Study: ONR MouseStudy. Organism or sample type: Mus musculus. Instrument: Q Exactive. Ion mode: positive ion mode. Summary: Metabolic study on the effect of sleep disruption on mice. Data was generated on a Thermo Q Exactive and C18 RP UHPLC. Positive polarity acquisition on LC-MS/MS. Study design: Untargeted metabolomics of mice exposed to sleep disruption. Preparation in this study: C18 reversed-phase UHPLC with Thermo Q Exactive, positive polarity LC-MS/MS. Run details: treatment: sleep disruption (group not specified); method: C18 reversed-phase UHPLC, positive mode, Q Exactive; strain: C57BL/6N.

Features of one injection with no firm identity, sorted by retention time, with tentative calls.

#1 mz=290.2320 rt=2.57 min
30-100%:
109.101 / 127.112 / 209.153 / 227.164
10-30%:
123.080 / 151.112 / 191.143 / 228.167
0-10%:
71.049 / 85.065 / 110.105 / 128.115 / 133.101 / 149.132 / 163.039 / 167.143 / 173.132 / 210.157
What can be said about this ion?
C15H32NO4+; most likely C15H28O4 as [M+NH4]+. No structure assigned. (p = 0.85).
Assigned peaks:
  71.049 C4H7O+
  85.065 C5H9O+
  109.101 C8H13+
  123.080 C8H11O+
  127.112 C8H15O+
  133.101 C10H13+
  149.132 C11H17+
  151.112 C10H15O+
  173.132 C13H17+
  191.143 C13H19O+ (C2H13NO3 lost)
  209.153 C13H21O2+ (C2H11NO2 lost)
  227.164 C13H23O3+ (C2H9NO lost)

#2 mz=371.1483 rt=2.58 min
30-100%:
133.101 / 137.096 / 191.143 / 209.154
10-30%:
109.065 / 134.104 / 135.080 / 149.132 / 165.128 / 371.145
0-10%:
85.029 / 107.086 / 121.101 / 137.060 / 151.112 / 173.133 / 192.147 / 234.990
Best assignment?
Best ion formula, uncertain: C21H23O6+. (p = 0.63).
Assigned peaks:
  85.029 C4H5O2+
  107.086 C8H11+
  109.065 C7H9O+
  121.101 C9H13+
  133.101 C10H13+
  135.080 C9H11O+
  137.060 C8H9O2+
  137.096 C9H13O+
  149.132 C11H17+
  151.112 C10H15O+
  165.128 C11H17O+
  173.133 C13H17+
  191.143 C13H19O+
  371.145 C21H23O6+ precursor

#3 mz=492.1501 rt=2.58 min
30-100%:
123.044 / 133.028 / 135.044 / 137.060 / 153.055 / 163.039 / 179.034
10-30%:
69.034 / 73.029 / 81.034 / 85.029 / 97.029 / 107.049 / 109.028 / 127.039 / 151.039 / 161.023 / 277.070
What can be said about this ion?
Best ion formula, uncertain: C23H26NO11+. (p = 0.83).
Assigned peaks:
  69.034 C4H5O+
  73.029 C3H5O2+
  81.034 C5H5O+
  85.029 C4H5O2+
  97.029 C5H5O2+
  107.049 C7H7O+
  109.028 C6H5O2+
  123.044 C7H7O2+
  127.039 C6H7O3+
  133.028 C8H5O2+
  135.044 C8H7O2+
  137.060 C8H9O2+
  151.039 C8H7O3+
  153.055 C8H9O3+
  161.023 C9H5O3+
  163.039 C9H7O3+
  179.034 C9H7O4+
  277.070 C14H13O6+

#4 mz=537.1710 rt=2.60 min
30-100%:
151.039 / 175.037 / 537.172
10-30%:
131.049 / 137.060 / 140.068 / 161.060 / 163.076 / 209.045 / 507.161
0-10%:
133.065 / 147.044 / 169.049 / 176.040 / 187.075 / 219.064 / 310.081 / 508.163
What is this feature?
C27H30NaO10+; most likely C27H30O10 as [M+Na]+. No structure assigned. (p = 0.85).
Candidates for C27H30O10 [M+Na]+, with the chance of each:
  COc1cc(C(CO)C(=O)c2ccc(OC(CO)C(O)c3ccc(O)c(OC)c3)c(OC)c2)ccc1O (0.42)
  something else (0.58)
Assigned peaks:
  131.049 C9H7O+
  133.065 C9H9O+
  137.060 C8H9O2+
  147.044 C9H7O2+
  151.039 C8H7O3+
  161.060 C10H9O2+
  163.076 C10H11O2+
  175.037 C8H8NaO3+
  187.075 C12H11O2+
  209.045 C10H9O5+
  507.161 C26H28NaO9+ (CH2O lost)
  537.172 C27H30NaO10+ precursor

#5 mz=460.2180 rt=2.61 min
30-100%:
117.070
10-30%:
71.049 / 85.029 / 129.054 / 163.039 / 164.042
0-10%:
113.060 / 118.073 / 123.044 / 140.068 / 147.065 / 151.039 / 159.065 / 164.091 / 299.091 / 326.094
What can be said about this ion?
Tentatively CC1OC(OCC2OC(OCC=Cc3ccccc3)C(O)C(O)C2O)C(O)C(O)C1O or a related isomer (C21H30O10, [M+NH4]+). (p = 0.51).
Candidates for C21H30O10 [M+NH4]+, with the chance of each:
  CC1OC(OCC2OC(OCC=Cc3ccccc3)C(O)C(O)C2O)C(O)C(O)C1O (0.33)
  something else (0.67)
Assigned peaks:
  71.049 C4H7O+
  85.029 C4H5O2+
  113.060 C6H9O2+
  117.070 C9H9+
  123.044 C7H7O2+
  129.054 C6H9O3+
  159.065 C7H11O4+
  163.039 C9H7O3+
  164.091 C6H14NO4+

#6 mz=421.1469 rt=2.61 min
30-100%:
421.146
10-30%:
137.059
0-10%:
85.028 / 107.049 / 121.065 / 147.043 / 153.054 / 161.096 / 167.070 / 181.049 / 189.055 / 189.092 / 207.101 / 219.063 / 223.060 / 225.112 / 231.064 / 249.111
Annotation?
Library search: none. Ranked ion formulas (unconfirmed): C19H26NaO9+ (93% of fragment height). Fragments with one fitting formula: 85.028 C4H5O2+.

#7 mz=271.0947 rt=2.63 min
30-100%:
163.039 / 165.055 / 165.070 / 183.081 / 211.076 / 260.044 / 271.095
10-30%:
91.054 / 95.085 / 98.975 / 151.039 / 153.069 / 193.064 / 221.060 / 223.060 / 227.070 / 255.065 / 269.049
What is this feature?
Best ion formula, uncertain: C16H15O4+. A better scan would help confirm this. (p = 0.72).
Candidates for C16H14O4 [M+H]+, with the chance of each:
  COc1cc(C=Cc2ccc(O)c(C=O)c2)ccc1O (0.08)
  COc1cc(C=Cc2ccc(O)cc2)cc(C=O)c1O (in silico) (0.03)
  something else (0.89)
Assigned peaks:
  91.054 C7H7+
  151.039 C8H7O3+
  163.039 C9H7O3+
  165.055 C9H9O3+
  165.070 C13H9+
  183.081 C13H11O+ (C3H4O3 lost)
  193.064 C14H9O+ (C2H6O3 lost)
  211.076 C14H11O2+ (C2H4O2 lost)
  221.060 C15H9O2+ (CH6O2 lost)
  227.070 C14H11O3+ (C2H4O lost)
  255.065 C15H11O4+ (CH4 lost)
  271.095 C16H15O4+ precursor

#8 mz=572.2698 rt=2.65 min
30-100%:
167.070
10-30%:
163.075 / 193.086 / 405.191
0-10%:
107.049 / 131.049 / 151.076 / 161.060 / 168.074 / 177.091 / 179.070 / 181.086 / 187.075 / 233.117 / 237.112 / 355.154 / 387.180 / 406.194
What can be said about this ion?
Tentatively Ssioriside, COc1cc(CC(CO)C(COC2OCC(O)C(O)C2O)Cc2cc(OC)c(O)c(OC)c2)cc(OC)c1O or a related isomer (C27H38O12, [M+NH4]+). Class: Lignan glycosides. (p = 0.69).
Candidates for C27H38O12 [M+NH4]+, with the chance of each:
  Ssioriside, COc1cc(CC(CO)C(COC2OCC(O)C(O)C2O)Cc2cc(OC)c(O)c(OC)c2)cc(OC)c1O (0.69)
  something else (0.31)
Assigned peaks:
  131.049 C9H7O+
  161.060 C10H9O2+
  163.075 C10H11O2+
  167.070 C9H11O3+
  179.070 C10H11O3+
  181.086 C10H13O3+
  193.086 C11H13O3+
  233.117 C14H17O3+
  405.191 C22H29O7+

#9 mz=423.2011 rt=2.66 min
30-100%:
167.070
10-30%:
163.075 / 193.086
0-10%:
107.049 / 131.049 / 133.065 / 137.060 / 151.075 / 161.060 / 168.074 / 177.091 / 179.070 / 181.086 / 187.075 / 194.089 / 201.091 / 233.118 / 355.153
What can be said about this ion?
[M+H]+ of C22H30O8; best candidate, uncertain: 5,5'-Dimethoxysecoisolariciresinol, COc1cc(CC(CO)C(CO)Cc2cc(OC)c(O)c(OC)c2)cc(OC)c1O. (p = 0.56).
Candidates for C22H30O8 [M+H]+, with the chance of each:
  5,5'-Dimethoxysecoisolariciresinol, COc1cc(CC(CO)C(CO)Cc2cc(OC)c(O)c(OC)c2)cc(OC)c1O (0.56)
  COc1cc(CC(O)C(O)CC(O)CCc2cc(OC)c(O)c(OC)c2)ccc1O (0.04)
  something else (0.40)
Assigned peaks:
  107.049 C7H7O+
  131.049 C9H7O+
  133.065 C9H9O+
  161.060 C10H9O2+
  163.075 C10H11O2+
  167.070 C9H11O3+
  181.086 C10H13O3+
  193.086 C11H13O3+

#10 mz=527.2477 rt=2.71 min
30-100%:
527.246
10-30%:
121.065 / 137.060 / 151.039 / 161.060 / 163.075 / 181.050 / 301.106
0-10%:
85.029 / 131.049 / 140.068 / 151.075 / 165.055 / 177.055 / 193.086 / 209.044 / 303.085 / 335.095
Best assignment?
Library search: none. No formula scored well. Fragments with one fitting formula: 85.029 C4H5O2+.

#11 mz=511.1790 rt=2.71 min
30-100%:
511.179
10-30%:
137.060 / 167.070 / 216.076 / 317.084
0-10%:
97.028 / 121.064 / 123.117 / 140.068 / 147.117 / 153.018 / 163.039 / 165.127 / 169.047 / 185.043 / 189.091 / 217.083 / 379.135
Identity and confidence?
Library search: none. Ranked ion formulas (unconfirmed): C22H32NaO12+ (90% of fragment height). Fragments with one fitting formula: 147.117 C11H15+, 123.117 C9H15+.

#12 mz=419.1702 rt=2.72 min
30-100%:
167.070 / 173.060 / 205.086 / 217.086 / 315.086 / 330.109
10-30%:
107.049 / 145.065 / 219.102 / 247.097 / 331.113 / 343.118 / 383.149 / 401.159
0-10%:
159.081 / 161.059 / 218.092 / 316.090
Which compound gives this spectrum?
Likely syringaresinol, COc1cc(C2OCC3C(c4cc(OC)c(O)c(OC)c4)OCC23)cc(OC)c1O or a close isomer (C22H26O8, [M+H]+). (p = 0.78).
Candidates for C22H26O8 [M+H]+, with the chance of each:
  syringaresinol, COc1cc(C2OCC3C(c4cc(OC)c(O)c(OC)c4)OCC23)cc(OC)c1O (0.35)
  something else (0.65)
Assigned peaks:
  107.049 C7H7O+
  145.065 C10H9O+
  159.081 C11H11O+
  161.059 C10H9O2+
  167.070 C9H11O3+
  173.060 C11H9O2+
  205.086 C12H13O3+
  217.086 C13H13O3+
  219.102 C13H15O3+
  247.097 C14H15O4+
  315.086 C17H15O6+
  330.109 C18H18O6+•
  343.118 C19H19O6+ (C3H8O2 lost)
  383.149 C22H23O6+ (2 H2O lost)
  401.159 C22H25O7+ (H2O lost)

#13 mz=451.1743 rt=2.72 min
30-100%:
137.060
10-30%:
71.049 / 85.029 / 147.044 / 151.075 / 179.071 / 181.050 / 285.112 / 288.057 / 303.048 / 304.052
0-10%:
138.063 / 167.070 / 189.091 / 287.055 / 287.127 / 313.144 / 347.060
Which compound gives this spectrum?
Best ion formula, uncertain: C26H27O7+. (p = 0.57).
Assigned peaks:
  71.049 C4H7O+
  85.029 C4H5O2+
  137.060 C8H9O2+
  147.044 C9H7O2+
  151.075 C9H11O2+
  167.070 C9H11O3+
  179.071 C10H11O3+
  181.050 C9H9O4+
  189.091 C12H13O2+
  285.112 C17H17O4+
  287.055 C15H11O6+
  287.127 C17H19O4+
  313.144 C19H21O4+

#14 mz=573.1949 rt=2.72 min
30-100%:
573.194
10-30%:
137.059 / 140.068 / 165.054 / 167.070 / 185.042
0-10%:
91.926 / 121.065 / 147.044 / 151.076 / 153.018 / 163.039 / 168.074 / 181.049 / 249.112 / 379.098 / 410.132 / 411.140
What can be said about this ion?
Tentatively Eucommin A, COc1cc(C2OCC3C(c4cc(OC)c(OC5OC(CO)C(O)C(O)C5O)c(OC)c4)OCC23)ccc1O or a related isomer (C27H34O12, [M+Na]+). Class: Lignan glycosides. (p = 0.52).
Candidates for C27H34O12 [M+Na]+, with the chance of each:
  Eucommin A, COc1cc(C2OCC3C(c4cc(OC)c(OC5OC(CO)C(O)C(O)C5O)c(OC)c4)OCC23)ccc1O (0.06)
  Isoeucommin A, COc1cc(C2OCC3C(c4cc(OC)c(O)c(OC)c4)OCC23)ccc1OC1OC(CO)C(O)C(O)C1O (0.05)
  something else (0.89)
Assigned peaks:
  121.065 C8H9O+
  137.059 C8H9O2+
  147.044 C9H7O2+
  151.076 C9H11O2+
  153.018 C7H5O4+
  163.039 C9H7O3+
  165.054 C9H9O3+
  167.070 C9H11O3+
  181.049 C9H9O4+
  185.042 C6H10NaO5+
  249.112 C14H17O4+
  379.098 C16H20NaO9+
  410.132 C21H23NaO7+•
  411.140 C21H24NaO7+
  573.194 C27H34NaO12+ precursor

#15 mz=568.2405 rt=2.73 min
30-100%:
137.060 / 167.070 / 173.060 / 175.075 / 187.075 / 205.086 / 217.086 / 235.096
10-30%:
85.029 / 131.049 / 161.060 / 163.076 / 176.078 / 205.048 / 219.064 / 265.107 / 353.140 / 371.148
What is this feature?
Tentatively Isoeucommin A, COc1cc(C2OCC3C(c4cc(OC)c(O)c(OC)c4)OCC23)ccc1OC1OC(CO)C(O)C(O)C1O or a related isomer (C27H34O12, [M+NH4]+). Class: Lignan glycosides. (p = 0.52).
Candidates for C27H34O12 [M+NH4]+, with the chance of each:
  Isoeucommin A, COc1cc(C2OCC3C(c4cc(OC)c(O)c(OC)c4)OCC23)ccc1OC1OC(CO)C(O)C(O)C1O (0.26)
  Eucommin A, COc1cc(C2OCC3C(c4cc(OC)c(OC5OC(CO)C(O)C(O)C5O)c(OC)c4)OCC23)ccc1O (0.11)
  something else (0.63)
Assigned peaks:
  85.029 C4H5O2+
  131.049 C9H7O+
  137.060 C8H9O2+
  161.060 C10H9O2+
  163.076 C10H11O2+
  167.070 C9H11O3+
  173.060 C11H9O2+
  175.075 C11H11O2+
  187.075 C12H11O2+
  205.086 C12H13O3+
  217.086 C13H13O3+
  219.064 C12H11O4+
  235.096 C13H15O4+
  265.107 C14H17O5+
  371.148 C21H23O6+

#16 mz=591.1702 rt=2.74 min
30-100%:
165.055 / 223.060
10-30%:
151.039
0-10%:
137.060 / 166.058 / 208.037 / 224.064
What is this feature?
Best ion formula, uncertain: C28H31O14+. (p = 0.73).
Assigned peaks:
  151.039 C8H7O3+
  165.055 C9H9O3+
  223.060 C11H11O5+

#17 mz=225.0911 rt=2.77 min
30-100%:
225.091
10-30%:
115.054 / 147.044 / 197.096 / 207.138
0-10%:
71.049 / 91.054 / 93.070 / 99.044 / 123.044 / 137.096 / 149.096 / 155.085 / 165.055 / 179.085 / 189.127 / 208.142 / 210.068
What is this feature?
C15H13O2+; most likely C15H12O2 as [M+H]+. No structure assigned. (p = 0.73).
Candidates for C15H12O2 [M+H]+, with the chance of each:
  3-phenyl-4H-chromen-7-ol, Oc1ccc2c(c1)OC=C(c1ccccc1)C2 (0.10)
  2-phenyl-2H-chromen-7-ol, Oc1ccc2c(c1)OC(c1ccccc1)C=C2 (in silico) (0.04)
  something else (0.86)
Assigned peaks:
  71.049 C4H7O+
  91.054 C7H7+
  93.070 C7H9+
  99.044 C5H7O2+
  115.054 C9H7+
  123.044 C7H7O2+
  147.044 C9H7O2+ (C6H6 lost)
  155.085 C12H11+ (C3H2O2 lost)
  179.085 C14H11+ (CH2O2 lost)
  197.096 C14H13O+ (CO lost)
  210.068 C14H10O2+•
  225.091 C15H13O2+ precursor

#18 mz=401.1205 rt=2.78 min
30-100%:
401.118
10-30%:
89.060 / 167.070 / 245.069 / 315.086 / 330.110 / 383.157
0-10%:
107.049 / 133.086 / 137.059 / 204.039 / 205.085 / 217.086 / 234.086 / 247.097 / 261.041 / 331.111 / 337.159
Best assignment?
Best ion formula, uncertain: C19H22NaO8+. (p = 0.86).
Assigned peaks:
  89.060 C4H9O2+
  107.049 C7H7O+
  133.086 C6H13O3+
  137.059 C8H9O2+
  167.070 C9H11O3+
  204.039 C9H9NaO4+•
  205.085 C12H13O3+
  217.086 C13H13O3+
  234.086 C11H15NaO4+•
  247.097 C14H15O4+
  330.110 C18H18O6+•
  401.118 C19H22NaO8+ precursor

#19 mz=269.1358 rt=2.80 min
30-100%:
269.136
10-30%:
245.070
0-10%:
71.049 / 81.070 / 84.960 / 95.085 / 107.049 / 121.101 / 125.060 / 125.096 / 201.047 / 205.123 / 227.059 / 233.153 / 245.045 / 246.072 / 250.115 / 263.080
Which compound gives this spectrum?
The ion is C12H22NaO5+. This ion alone may not settle the call.

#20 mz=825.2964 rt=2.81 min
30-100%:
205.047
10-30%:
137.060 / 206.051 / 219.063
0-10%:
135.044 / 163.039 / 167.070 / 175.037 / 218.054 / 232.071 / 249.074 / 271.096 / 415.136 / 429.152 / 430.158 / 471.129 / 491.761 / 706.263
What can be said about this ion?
Best ion formula, uncertain: C40H50NaO17+. (p = 0.51).
Assigned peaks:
  137.060 C8H9O2+
  205.047 C9H10NaO4+
  219.063 C10H12NaO4+
  271.096 C16H15O4+
  415.136 C20H24NaO8+
  429.152 C21H26NaO8+

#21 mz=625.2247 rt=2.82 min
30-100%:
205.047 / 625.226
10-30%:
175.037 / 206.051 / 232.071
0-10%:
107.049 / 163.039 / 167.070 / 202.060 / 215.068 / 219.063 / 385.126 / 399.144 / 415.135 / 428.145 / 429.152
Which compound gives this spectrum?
Best ion formula, uncertain: C31H38NaO12+. (p = 0.67).
Assigned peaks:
  163.039 C9H7O3+
  167.070 C9H11O3+
  175.037 C8H8NaO3+
  205.047 C9H10NaO4+
  219.063 C10H12NaO4+
  232.071 C11H13NaO4+•
  385.126 C19H22NaO7+
  399.144 C22H23O7+
  625.226 C31H38NaO12+ precursor

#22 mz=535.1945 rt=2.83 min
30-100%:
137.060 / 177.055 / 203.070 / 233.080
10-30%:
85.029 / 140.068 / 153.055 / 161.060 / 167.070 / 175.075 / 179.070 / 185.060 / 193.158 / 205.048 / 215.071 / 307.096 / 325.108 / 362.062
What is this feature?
Best ion formula, uncertain: C30H31O9+. (p = 0.81).
Candidates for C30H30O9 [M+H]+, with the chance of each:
  COc1cc(C2Oc3c(OC)cc(C4Oc5c(OC)cc(C=CC=O)cc5C4CO)cc3C2CO)ccc1O (0.20)
  something else (0.80)
Assigned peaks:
  85.029 C4H5O2+
  137.060 C8H9O2+
  153.055 C8H9O3+
  161.060 C10H9O2+
  167.070 C9H11O3+
  175.075 C11H11O2+
  177.055 C10H9O3+
  179.070 C10H11O3+
  185.060 C12H9O2+
  193.158 C13H21O+
  203.070 C12H11O3+
  215.071 C13H11O3+
  233.080 C13H13O4+
  307.096 C19H15O4+
  325.108 C19H17O5+
  362.062 C17H14O9+•

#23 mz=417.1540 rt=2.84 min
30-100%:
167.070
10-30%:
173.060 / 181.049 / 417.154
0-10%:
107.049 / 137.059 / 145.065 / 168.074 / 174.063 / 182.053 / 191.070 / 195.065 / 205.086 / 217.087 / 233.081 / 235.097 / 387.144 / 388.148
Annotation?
[M+H-H2O]+ of C22H26O9; best candidate, uncertain: Ciwujiatone, COc1cc(C(=O)C2COC(c3cc(OC)c(O)c(OC)c3)C2CO)cc(OC)c1O. (p = 0.58).
Candidates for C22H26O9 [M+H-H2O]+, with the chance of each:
  Ciwujiatone, COc1cc(C(=O)C2COC(c3cc(OC)c(O)c(OC)c3)C2CO)cc(OC)c1O (0.58)
  COc1cc(C2OCC3C2COC3(O)c2cc(OC)c(O)c(OC)c2)cc(OC)c1O (in silico) (0.03)
  something else (0.39)
Assigned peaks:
  145.065 C10H9O+
  167.070 C9H11O3+
  173.060 C11H9O2+
  181.049 C9H9O4+
  205.086 C12H13O3+
  233.081 C13H13O4+
  387.144 C21H23O7+ (CH2O lost)
  417.154 C22H25O8+ precursor

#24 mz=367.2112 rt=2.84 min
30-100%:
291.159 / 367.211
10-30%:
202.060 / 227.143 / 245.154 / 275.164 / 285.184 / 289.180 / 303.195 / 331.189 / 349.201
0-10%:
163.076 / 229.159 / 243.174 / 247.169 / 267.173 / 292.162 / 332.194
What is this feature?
C20H31O6+; most likely C20H30O6 as [M+H]+. No structure assigned. (p = 0.89).
Assigned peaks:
  163.076 C10H11O2+
  229.159 C16H21O+
  243.174 C17H23O+
  245.154 C16H21O2+
  247.169 C16H23O2+
  267.173 C19H23O+
  275.164 C17H23O3+ (C3H8O3 lost)
  285.184 C19H25O2+ (CH6O4 lost)
  289.180 C18H25O3+ (C2H6O3 lost)
  291.159 C17H23O4+ (C3H8O2 lost)
  303.195 C19H27O3+ (CH2O2 + H2O lost)
  331.189 C20H27O4+ (2 H2O lost)
  349.201 C20H29O5+ (H2O lost)
  367.211 C20H31O6+ precursor

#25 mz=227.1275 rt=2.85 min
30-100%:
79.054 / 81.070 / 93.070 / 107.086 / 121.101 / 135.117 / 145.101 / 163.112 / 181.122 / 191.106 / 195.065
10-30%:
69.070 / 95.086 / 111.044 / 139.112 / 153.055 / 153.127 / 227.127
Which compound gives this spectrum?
The ion is C12H19O4+. Possibly formed in the source. (p = 1.00).
Assigned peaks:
  69.070 C5H9+
  79.054 C6H7+
  81.070 C6H9+
  93.070 C7H9+
  95.086 C7H11+
  107.086 C8H11+
  111.044 C6H7O2+
  121.101 C9H13+
  135.117 C10H15+ (C2H4O4 lost)
  139.112 C9H15O+ (C3H4O3 lost)
  145.101 C11H13+ (CH6O4 lost)
  153.055 C8H9O3+ (C4H10O lost)
  153.127 C10H17O+ (C2H2O3 lost)
  163.112 C11H15O+ (CH2O2 + H2O lost)
  181.122 C11H17O2+ (CH2O2 lost)
  191.106 C12H15O2+ (2 H2O lost)
  227.127 C12H19O4+ precursor
